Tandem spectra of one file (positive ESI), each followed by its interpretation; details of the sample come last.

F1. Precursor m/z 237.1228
strong (>30%): 120.0803 [C8H10N+ loss of C4H7NO3]
medium (5-30%): 81.0338 [C5H5O+ loss of C7H12N2O2] 95.0418 95.0573 97.0696 103.0507 [C3H7N2O2+ loss of C9H10O] 106.0705 107.0243 [C5H3N2O+ loss of C7H14O2] 107.0474 107.0675 112.0784 116.0768 118.0684 120.0406 121.0635 121.0855 126.9713 129.9414 134.0641 136.0777 141.1013 [C7H13N2O+ loss of C5H4O2] 146.0586 148.0774 148.1124 [C10H14N+ loss of C2H3NO3] 149.0577 150.0600 152.1087 157.0304 164.0443 164.9843 165.0661 [C8H9N2O2+ loss of C4H8O] 166.1039 170.9103 173.0848 175.1238 [C11H15N2+ loss of CH2O3] 179.0910
ID: Ion formula probably C12H17N2O3+. Observed at 1.3 min.

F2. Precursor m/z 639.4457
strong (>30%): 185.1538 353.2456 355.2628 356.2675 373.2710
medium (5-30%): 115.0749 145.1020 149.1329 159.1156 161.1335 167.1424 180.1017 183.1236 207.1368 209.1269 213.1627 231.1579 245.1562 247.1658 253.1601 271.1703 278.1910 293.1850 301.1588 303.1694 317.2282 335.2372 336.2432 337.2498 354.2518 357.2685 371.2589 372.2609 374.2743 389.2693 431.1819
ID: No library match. No formula scored well. Small ions: 149.1329 C11H17+. Observed at 2.5 min.

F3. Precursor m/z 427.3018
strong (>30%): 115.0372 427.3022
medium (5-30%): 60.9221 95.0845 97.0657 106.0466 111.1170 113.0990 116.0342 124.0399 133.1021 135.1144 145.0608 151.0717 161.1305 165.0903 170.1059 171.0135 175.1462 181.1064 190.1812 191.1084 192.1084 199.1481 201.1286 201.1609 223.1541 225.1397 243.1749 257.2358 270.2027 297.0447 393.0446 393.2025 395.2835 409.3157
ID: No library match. No formula scored well. Small ions: 124.0399 C6H6NO2+, 116.0342 C4H6NO3+, 111.1170 C8H15+, 97.0657 C6H9O+. Observed at 3.7 min.

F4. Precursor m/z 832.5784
strong (>30%): 146.9810 [C2H5NaO4P+] 184.0736 649.5156 773.5023
medium (5-30%): 92.0489 [C6H6N+] 95.0848 [C7H11+] 102.0687 107.0820 109.1006 [C8H13+] 125.0043 164.9926 [C2H7NaO5P+] 175.1304 182.0398 185.0761 185.1292 282.2767 301.2950 341.3035 [C21H41O3+] 402.2651 627.5244 627.5485 628.3501 628.5324 647.4994 649.4238 [C37H62O7P+ loss of C9H22NNaO] 649.6291 650.5191 652.6112 653.6230 670.6448 [C45H84NO2+ loss of CNaO6P] 771.4837 772.5038 773.4407 774.5056 [C42H74NNaO8P+ loss of C4H10] 775.5334 830.5776
ID: Ion formula probably C46H84NNaO8P+. This ion alone may not settle the call. Observed at 8.0 min.

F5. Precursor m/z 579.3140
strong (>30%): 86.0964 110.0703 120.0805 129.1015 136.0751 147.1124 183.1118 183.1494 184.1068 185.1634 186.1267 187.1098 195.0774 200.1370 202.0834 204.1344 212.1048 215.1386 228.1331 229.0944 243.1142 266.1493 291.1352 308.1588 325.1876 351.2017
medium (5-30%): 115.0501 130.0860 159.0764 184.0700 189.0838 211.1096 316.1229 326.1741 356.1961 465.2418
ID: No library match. No formula scored well. Small ions: 147.1124 C6H15N2O2+, 120.0805 C8H10N+, 86.0964 C5H12N+. Often a marker: 120.0805 (phenylalanine immonium), 86.0964 (leucine or isoleucine immonium); isomers are possible. Observed at 1.8 min.

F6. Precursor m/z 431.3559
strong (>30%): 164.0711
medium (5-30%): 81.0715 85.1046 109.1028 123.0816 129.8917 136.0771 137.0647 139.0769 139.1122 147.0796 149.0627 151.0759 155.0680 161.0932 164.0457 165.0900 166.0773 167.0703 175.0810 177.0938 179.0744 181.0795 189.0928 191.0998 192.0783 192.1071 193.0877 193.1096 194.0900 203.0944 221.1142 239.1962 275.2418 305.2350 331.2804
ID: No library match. No formula scored well. Small ions: 151.0759 C9H11O2+, 139.1122 C9H15O+. Observed at 7.3 min.

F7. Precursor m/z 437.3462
strong (>30%): 116.0706 158.0919 175.1185 437.3482
medium (5-30%): 91.0557 95.0535 108.0900 109.1008 114.1051 115.0842 117.0736 119.0825 121.0979 123.1154 133.0991 135.1164 137.1337 155.0899 157.1015 159.1173 161.1325 173.1284 177.1303 189.1633 197.1370 198.1193 201.1631 213.1662 214.1646 231.1463 233.1539 249.1371 334.3024 362.2812 378.3036 420.3147
ID: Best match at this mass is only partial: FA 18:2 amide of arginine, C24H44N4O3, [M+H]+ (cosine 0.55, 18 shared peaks). No formula scored well. Small ions: 161.1325 C12H17+, 159.1173 C12H15+, 158.0919 C6H12N3O2+, 157.1015 C12H13+, 135.1164 C10H15+, 116.0706 C5H10NO2+, 109.1008 C8H13+. Observed at 3.5 min.

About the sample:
Organism or sample type: Mus musculus
Mass spectrometer: impact
Genotype: ApoE knockout
Material: feces
Dataset: ApoE-Knockout Mice Hypoxia Antibiotics
